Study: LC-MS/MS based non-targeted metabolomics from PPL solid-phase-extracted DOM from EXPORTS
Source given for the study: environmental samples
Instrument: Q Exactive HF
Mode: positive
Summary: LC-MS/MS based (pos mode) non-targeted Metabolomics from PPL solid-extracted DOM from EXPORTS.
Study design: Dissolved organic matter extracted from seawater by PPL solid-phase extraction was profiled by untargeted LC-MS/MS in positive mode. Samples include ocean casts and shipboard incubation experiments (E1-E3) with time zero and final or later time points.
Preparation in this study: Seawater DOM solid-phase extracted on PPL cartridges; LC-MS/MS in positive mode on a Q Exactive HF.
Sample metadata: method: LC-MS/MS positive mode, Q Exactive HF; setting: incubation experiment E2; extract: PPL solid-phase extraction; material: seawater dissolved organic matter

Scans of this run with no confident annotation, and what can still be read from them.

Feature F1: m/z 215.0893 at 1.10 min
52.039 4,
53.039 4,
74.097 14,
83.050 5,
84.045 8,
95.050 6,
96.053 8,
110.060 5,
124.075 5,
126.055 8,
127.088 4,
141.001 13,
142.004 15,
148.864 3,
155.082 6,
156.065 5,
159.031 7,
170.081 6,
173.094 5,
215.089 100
Small ions: 155.082 C7H11N2O2+, 110.060 C6H8NO+, 84.045 C4H6NO+. Formula: undetermined. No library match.

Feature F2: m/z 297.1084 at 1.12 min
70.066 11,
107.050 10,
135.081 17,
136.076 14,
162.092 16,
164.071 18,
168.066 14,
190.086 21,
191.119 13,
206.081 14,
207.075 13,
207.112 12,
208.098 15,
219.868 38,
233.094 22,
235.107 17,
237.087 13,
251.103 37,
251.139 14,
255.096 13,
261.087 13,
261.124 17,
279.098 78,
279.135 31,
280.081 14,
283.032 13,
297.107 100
Ion C13H17N2O6+, likely [M+H]+ of C13H16N2O6; structure open.
Peak assignments: 297.107 C13H17N2O6+ precursor; 279.098 C13H15N2O5+; 261.087 C13H13N2O4+; 251.103 C12H15N2O4+; 237.087 C11H13N2O4+; 235.107 C12H15N2O3+; 208.098 C11H14NO3+; 206.081 C11H12NO3+; 191.119 C11H15N2O+; 190.086 C11H12NO2+; 168.066 C8H10NO3+; 164.071 C9H10NO2+; 162.092 C10H12NO+; 136.076 C8H10NO+; 135.081 C9H11O+; 107.050 C7H7O+
Ranked candidates for C13H16N2O6 [M+H]+: O=C(O)CCCN=CC=C1C=C(C(=O)O)NC(C(=O)O)C1: 13%; O=C(O)CCC(N=CC=C1C=C(C(=O)O)NCC1)C(=O)O: 4%; Cc1ncc(CO)c(C=NC(CCC(=O)O)C(=O)O)c1O: 4%; other: 79%

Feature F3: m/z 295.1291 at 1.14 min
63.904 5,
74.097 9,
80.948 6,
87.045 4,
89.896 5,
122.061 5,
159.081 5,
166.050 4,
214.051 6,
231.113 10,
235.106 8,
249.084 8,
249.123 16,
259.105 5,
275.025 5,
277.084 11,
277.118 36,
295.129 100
Ion C14H19N2O5+, likely [M+H]+ of C14H18N2O5; structure open.

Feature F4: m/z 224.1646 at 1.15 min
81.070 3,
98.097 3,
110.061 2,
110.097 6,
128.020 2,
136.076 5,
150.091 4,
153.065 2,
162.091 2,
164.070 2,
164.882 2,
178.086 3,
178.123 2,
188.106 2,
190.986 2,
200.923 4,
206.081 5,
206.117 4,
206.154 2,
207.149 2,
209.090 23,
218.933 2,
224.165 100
Best ion formula, uncertain: C13H22NO2+. A better scan would help confirm this.

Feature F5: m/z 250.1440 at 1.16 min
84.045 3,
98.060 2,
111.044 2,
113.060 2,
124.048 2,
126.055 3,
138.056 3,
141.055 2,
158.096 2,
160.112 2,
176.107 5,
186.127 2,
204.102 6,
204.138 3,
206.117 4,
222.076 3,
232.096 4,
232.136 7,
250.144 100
Best ion formula, uncertain: C14H20NO3+.
Peak assignments: 250.144 C14H20NO3+ precursor; 204.138 C13H18NO+; 204.102 C12H14NO2+; 176.107 C11H14NO+; 160.112 C11H14N+; 158.096 C11H12N+; 141.055 C7H9O3+; 138.056 C7H8NO2+; 126.055 C6H8NO2+; 113.060 C6H9O2+; 111.044 C6H7O2+; 98.060 C5H8NO+; 84.045 C4H6NO+

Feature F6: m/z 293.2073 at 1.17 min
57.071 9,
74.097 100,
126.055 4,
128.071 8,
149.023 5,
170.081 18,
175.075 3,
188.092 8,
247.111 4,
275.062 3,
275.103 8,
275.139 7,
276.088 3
Best ion formula, uncertain: C13H29N2O5+. Another ion of the same compound would help confirm this.
Peak assignments: 128.071 C6H10NO2+; 74.097 C4H12N+; 57.071 C4H9+

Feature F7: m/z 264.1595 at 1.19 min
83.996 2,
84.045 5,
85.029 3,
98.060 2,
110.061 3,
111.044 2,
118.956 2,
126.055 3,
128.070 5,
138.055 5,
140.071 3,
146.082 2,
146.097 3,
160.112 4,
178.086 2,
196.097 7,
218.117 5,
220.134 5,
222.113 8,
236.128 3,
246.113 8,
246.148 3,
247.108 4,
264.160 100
Ion C15H22NO3+, likely [M+H]+ of C15H21NO3; structure open.
Peak assignments: 264.160 C15H22NO3+ precursor; 236.128 C13H18NO3+; 222.113 C12H16NO3+; 220.134 C13H18NO2+; 196.097 C10H14NO3+; 178.086 C10H12NO2+; 160.112 C11H14N+; 146.097 C10H12N+; 146.082 C6H12NO3+; 140.071 C7H10NO2+; 138.055 C7H8NO2+; 128.070 C6H10NO2+; 126.055 C6H8NO2+; 111.044 C6H7O2+; 110.061 C6H8NO+; 98.060 C5H8NO+; 85.029 C4H5O2+; 84.045 C4H6NO+

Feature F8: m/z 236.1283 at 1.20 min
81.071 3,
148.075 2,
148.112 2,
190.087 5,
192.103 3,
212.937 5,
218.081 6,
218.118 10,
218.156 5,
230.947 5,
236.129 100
Ion C13H18NO3+, likely [M+H]+ of C13H17NO3; structure open.
Peak assignments: 236.129 C13H18NO3+ precursor; 218.118 C13H16NO2+; 192.103 C11H14NO2+; 190.087 C11H12NO2+; 148.112 C10H14N+; 148.075 C9H10NO+; 81.071 C6H9+

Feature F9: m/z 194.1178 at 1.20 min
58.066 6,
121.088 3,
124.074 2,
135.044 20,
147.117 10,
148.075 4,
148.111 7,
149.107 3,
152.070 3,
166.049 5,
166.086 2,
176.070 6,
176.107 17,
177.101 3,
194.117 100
Ion C11H16NO2+, likely [M+H]+ of C11H15NO2; structure open. A better scan would help confirm this.
Peak assignments: 194.117 C11H16NO2+ precursor; 176.107 C11H14NO+; 166.086 C9H12NO2+; 135.044 C8H7O2+; 121.088 C8H11N+•; 58.066 C3H8N+

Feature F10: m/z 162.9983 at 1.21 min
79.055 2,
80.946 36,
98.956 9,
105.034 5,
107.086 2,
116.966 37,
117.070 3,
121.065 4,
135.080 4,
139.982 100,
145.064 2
Reads as inorganic or metal-containing ion.

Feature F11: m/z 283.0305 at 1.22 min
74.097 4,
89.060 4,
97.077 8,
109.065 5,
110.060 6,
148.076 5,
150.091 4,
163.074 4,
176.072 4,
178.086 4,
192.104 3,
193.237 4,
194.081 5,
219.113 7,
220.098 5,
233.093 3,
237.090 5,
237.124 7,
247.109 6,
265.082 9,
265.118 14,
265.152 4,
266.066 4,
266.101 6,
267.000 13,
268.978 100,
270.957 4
Formula: undetermined. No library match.

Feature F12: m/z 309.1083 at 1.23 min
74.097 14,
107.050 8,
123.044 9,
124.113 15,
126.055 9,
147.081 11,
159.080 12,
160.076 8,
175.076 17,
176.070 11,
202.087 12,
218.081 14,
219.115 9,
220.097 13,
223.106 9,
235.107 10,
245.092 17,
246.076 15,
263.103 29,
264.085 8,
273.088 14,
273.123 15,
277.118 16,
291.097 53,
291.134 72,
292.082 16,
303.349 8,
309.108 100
Ion C14H17N2O6+, likely [M+H]+ of C14H16N2O6; structure open.

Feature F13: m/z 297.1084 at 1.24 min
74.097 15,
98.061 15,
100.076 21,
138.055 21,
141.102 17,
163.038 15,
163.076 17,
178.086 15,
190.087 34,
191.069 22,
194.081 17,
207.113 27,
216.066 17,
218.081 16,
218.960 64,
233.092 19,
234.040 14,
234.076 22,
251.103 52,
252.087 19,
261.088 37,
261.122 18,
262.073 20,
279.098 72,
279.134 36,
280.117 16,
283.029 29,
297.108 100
Ion C13H17N2O6+, likely [M+H]+ of C13H16N2O6; structure open.
Peak assignments: 297.108 C13H17N2O6+ precursor; 279.098 C13H15N2O5+; 261.088 C13H13N2O4+; 252.087 C12H14NO5+; 251.103 C12H15N2O4+; 234.076 C12H12NO4+; 234.040 C11H8NO5+; 218.081 C12H12NO3+; 216.066 C12H10NO3+; 207.113 C11H15N2O2+; 190.087 C11H12NO2+; 178.086 C10H12NO2+; 163.076 C10H11O2+; 141.102 C7H13N2O+; 138.055 C7H8NO2+; 100.076 C5H10NO+; 98.061 C5H8NO+; 74.097 C4H12N+

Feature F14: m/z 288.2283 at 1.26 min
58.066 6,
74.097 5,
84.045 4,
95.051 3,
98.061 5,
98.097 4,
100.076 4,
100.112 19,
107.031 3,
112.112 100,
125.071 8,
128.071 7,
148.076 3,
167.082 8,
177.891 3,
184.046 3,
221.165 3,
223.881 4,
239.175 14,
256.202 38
Best ion formula, uncertain: C14H30N3O3+.
Peak assignments: 256.202 C13H26N3O2+; 239.175 C13H23N2O2+; 128.071 C6H10NO2+; 125.071 C6H9N2O+; 112.112 C7H14N+; 100.112 C6H14N+; 98.097 C6H12N+; 98.061 C5H8NO+; 84.045 C4H6NO+; 74.097 C4H12N+; 58.066 C3H8N+

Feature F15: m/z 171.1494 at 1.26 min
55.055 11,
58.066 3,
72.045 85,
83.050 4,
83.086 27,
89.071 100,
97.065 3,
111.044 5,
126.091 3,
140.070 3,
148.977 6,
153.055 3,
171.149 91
Ion C9H19N2O+, likely [M+H]+ of C9H18N2O; structure open.
Peak assignments: 171.149 C9H19N2O+ precursor; 89.071 C3H9N2O+; 83.086 C6H11+; 83.050 C5H7O+; 72.045 C3H6NO+; 55.055 C4H7+
Ranked candidates for C9H18N2O [M+H]+: 3-Cyclohexyl-1,1-dimethylurea, CN(C)C(=O)NC1CCCCC1: 14%; other: 86%

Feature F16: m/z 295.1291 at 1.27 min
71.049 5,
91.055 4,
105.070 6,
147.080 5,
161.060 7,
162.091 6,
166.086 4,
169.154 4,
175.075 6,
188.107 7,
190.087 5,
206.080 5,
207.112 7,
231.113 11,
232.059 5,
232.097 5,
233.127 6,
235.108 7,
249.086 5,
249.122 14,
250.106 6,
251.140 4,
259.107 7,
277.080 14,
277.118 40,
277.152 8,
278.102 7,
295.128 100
Ion formula C14H19N2O5+; adduct and structure open.

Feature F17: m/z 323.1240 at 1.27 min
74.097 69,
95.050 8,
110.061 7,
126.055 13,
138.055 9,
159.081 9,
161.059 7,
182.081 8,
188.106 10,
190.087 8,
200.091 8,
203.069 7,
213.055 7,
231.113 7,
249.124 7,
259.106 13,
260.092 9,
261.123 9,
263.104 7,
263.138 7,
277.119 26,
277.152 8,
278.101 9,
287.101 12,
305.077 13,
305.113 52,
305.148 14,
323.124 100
Best ion formula, uncertain: C15H19N2O6+.
Peak assignments: 323.124 C15H19N2O6+ precursor; 305.113 C15H17N2O5+; 277.119 C14H17N2O4+; 263.104 C13H15N2O4+; 260.092 C14H14NO4+; 259.106 C11H17NO6+•; 249.124 C13H17N2O3+; 231.113 C13H15N2O2+; 213.055 C13H9O3+; 200.091 C9H14NO4+; 190.087 C11H12NO2+; 182.081 C9H12NO3+; 161.059 C10H9O2+; 159.081 C11H11O+; 138.055 C7H8NO2+; 126.055 C6H8NO2+; 110.061 C6H8NO+; 95.050 C6H7O+; 74.097 C4H12N+

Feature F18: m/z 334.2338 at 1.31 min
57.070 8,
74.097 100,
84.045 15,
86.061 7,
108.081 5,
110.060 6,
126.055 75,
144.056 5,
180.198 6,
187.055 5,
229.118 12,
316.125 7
Best ion formula, uncertain: C15H32N3O5+. Another ion of the same compound would help confirm this.
Peak assignments: 144.056 C8H6N3+; 126.055 C6H8NO2+; 110.060 C6H8NO+; 108.081 C7H10N+; 86.061 C4H8NO+; 84.045 C4H6NO+; 74.097 C4H12N+; 57.070 C4H9+

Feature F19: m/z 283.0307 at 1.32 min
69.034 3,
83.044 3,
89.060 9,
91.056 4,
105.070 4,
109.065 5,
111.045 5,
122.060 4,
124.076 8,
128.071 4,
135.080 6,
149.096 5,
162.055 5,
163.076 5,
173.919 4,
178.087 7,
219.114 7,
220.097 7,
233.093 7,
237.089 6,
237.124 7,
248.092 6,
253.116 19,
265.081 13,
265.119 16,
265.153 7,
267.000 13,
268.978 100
Formula: undetermined. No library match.
